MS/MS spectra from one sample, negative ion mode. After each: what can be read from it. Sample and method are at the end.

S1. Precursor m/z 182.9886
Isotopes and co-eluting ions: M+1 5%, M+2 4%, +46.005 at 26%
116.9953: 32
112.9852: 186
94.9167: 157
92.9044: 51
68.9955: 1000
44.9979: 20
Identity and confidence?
Likely formula C3H2F6O2 ([M-H]-, ion C3HF6O2-). Likely class: Organooxygen compounds. Estimated probability 0.87. RT 17.5 min. CE 35.
Structure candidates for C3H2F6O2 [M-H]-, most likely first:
- 1,1,1,3,3,3-hexafluoropropane-2,2-diol, OC(O)(C(F)(F)F)C(F)(F)F 44%
- none of these 56%
Assigned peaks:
- 68.9955 = CF3- loss of C2HF3O2
- 112.9852 = C2F3O2- loss of CHF3

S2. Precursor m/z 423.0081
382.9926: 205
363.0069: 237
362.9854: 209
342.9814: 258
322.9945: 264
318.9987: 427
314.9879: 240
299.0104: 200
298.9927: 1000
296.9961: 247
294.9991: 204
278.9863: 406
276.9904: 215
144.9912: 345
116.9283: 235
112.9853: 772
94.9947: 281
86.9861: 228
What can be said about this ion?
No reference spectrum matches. Formula: undetermined. The spectrum may be mixed. RT 13.4 min. CE 20.

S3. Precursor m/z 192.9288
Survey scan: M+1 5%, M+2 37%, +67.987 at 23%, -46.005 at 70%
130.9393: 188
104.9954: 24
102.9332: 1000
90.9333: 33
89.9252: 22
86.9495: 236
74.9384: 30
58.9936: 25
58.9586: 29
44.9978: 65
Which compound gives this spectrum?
Reads as inorganic or metal-containing ion. Estimated probability 0.80. RT 17.3 min. CE 35.

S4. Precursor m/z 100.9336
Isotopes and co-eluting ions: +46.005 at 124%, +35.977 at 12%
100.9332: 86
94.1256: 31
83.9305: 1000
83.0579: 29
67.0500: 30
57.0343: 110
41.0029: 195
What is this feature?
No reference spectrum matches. Formula: undetermined. RT 17.4 min. CE 45.

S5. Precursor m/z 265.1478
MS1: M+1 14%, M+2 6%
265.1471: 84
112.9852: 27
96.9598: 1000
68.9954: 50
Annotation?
[M-H]- of C12H26O4S; probably Dodecyl sulfate, CCCCCCCCCCCCOS(=O)(=O)O or a near isomer. Likely class: Organic sulfuric acids and derivatives. Estimated probability 0.72. RT 15.2 min. CE 35.
Structure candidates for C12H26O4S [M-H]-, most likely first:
- Dodecyl sulfate, CCCCCCCCCCCCOS(=O)(=O)O 45%
- none of these 55%
Assigned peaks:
- 96.9598 = HO4S- loss of C12H24
- 265.1471 = C12H25O4S- (precursor)

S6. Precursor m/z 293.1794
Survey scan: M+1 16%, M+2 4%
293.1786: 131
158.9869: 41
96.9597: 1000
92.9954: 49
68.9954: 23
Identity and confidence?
Tentatively Myristyl sulfate, CCCCCCCCCCCCCCOS(=O)(=O)O or a related isomer (C14H30O4S, [M-H]-). Likely class: Organic sulfuric acids and derivatives. Estimated probability 0.57. RT 15.9 min. CE 35.
Structure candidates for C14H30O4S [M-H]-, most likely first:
- Myristyl sulfate, CCCCCCCCCCCCCCOS(=O)(=O)O 57%
- sodium-tetradecyl-sulfate, CCCCC(CC)CCC(CC(C)C)OS(=O)(=O)O 23%
- none of these 20%
Assigned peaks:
- 96.9597 = HO4S- loss of C14H28
- 293.1786 = C14H29O4S- (precursor)

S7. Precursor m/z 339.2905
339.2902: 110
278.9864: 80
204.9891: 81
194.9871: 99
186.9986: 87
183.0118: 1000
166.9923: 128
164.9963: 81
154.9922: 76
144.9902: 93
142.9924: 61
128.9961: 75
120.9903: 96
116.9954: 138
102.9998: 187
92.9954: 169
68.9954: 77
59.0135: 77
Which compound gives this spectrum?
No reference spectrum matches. Formula: undetermined. The spectrum may be mixed. RT 15.1 min. CE 45.

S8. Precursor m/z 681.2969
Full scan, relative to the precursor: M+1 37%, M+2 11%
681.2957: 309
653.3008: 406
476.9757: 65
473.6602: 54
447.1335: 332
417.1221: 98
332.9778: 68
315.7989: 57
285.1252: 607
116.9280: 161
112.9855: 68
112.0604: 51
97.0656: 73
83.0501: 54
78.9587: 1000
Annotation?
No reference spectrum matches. Formula: undetermined. Losses from the precursor: CO to 653.3008. RT 15.3 min. CE 35.

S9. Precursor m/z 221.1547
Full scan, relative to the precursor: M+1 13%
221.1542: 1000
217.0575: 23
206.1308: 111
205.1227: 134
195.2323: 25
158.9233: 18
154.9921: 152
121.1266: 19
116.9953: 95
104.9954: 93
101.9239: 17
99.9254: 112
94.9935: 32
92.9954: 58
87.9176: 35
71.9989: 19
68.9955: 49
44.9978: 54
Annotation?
Likely formula C14H22O2 ([M-H]-, ion C14H21O2-). RT 14.2 min. CE 45.

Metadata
Organism or sample type: Homo sapiens
Mass spectrometer: Thermo Orbitrap Fusion Lumos Tribrid
Study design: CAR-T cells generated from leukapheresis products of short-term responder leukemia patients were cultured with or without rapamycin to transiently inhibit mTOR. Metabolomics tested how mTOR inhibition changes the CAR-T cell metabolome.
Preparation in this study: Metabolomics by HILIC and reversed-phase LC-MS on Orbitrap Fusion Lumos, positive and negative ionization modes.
Run details: health: leukemia, short-term responder to CD19 CAR T therapy; material: CAR-T cells; treatment: untreated control; method: reversed-phase negative mode
Dataset: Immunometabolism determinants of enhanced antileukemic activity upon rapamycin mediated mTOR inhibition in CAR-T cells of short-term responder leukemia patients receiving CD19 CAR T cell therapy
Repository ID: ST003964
